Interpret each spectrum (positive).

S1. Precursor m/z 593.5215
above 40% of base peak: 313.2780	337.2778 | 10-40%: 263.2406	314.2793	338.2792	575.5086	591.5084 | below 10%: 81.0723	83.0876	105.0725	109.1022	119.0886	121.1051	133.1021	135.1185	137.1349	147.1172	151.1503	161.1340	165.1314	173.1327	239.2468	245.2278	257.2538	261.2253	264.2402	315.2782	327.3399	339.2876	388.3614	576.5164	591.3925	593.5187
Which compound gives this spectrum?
Mass differences fit H2O to 575.5086. Low-mass fragments fit 161.1340 C12H17+, 147.1172 C11H15+, 109.1022 C8H13+. No formula scored well. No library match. Elutes at 11.2 min.

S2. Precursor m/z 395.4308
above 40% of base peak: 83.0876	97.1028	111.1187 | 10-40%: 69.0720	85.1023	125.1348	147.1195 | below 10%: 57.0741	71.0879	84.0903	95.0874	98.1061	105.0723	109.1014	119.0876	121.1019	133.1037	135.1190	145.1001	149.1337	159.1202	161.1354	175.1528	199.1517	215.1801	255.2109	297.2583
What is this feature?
Low-mass fragments fit 149.1337 C11H17+, 109.1014 C8H13+, 85.1023 C6H13+. No formula scored well. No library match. Elutes at 11.0 min.

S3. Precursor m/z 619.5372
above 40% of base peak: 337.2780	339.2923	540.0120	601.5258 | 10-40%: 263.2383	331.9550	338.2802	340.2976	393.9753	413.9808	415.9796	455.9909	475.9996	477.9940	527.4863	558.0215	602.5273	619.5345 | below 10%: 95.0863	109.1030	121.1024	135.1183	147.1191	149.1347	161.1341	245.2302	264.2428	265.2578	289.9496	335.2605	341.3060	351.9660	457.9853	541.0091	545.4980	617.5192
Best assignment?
Ion formula probably C39H71O5+. Much of the strong signal is not assigned to this ion. Elutes at 11.3 min.

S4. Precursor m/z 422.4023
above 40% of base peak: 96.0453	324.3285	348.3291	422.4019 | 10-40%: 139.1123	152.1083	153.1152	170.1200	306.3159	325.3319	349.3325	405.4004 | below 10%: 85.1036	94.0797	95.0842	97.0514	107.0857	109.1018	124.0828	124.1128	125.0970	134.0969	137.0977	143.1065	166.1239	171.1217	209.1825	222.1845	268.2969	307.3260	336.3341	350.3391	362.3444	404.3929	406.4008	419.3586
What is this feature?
Ion formula probably C27H52NO2+. Elutes at 10.5 min.
Peak formulas, by exact mass: 422.4019 C27H52NO2+ (precursor); 404.3929 C27H50NO+ loss of H2O; 362.3444 C24H44NO+ loss of C3H8O; 348.3291 C23H42NO+ loss of C4H10O; 324.3285 C21H42NO+ loss of C6H10O; 306.3159 C21H40N+; 222.1845 C14H24NO+; 166.1239 C10H16NO+; 152.1083 C9H14NO+; 143.1065 C8H15O2+; 139.1123 C9H15O+; 134.0969 C9H12N+; 125.0970 C8H13O+; 124.1128 C8H14N+; 109.1018 C8H13+; 107.0857 C8H11+; 96.0453 C5H6NO+

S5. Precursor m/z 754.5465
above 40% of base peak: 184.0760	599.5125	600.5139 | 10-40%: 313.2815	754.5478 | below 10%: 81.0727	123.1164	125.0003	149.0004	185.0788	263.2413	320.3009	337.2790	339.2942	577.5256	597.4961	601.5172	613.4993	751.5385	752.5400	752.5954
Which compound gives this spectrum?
Ion formula C42H77NO8P+; adduct and structure open. Likely class: Glycerophospholipids. Elutes at 11.1 min.
Peak formulas, by exact mass: 754.5478 C42H77NO8P+ (precursor); 613.4993 C36H70O5P+; 184.0760 C12H10NO+; 149.0004 C4H6O4P+; 123.1164 C9H15+

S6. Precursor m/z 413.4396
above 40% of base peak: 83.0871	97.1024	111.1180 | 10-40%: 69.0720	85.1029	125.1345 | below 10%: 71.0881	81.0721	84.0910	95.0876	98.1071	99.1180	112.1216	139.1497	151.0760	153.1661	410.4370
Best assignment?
Low-mass fragments fit 139.1497 C10H19+, 111.1180 C8H15+, 99.1180 C7H15+, 97.1024 C7H13+. No formula scored well. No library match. Elutes at 11.0 min.

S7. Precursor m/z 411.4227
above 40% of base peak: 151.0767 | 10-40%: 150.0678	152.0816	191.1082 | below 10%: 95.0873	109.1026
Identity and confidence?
Formula candidates: C27H55O2+, score 0.45. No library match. Elutes at 10.5 min.

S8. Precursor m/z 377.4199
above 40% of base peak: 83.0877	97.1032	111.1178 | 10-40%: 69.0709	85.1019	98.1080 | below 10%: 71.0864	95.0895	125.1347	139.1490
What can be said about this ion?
Low-mass fragments fit 111.1178 C8H15+, 85.1019 C6H13+, 71.0864 C5H11+, 69.0709 C5H9+. No formula scored well. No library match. Elutes at 11.0 min.

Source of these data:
Source given for the study: food metagenome
MS platform: maXis
Study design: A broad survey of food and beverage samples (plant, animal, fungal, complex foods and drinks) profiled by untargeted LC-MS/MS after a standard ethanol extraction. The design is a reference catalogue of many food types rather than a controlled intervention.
Material: Pine_nuts_Pignolias
Method: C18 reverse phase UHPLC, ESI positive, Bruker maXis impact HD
Setting: solid material, frozen
Food category: food_source_plant
Extract: ethanol-water (19:1)
Title: GFOP - Food - Beverage - Data set 1
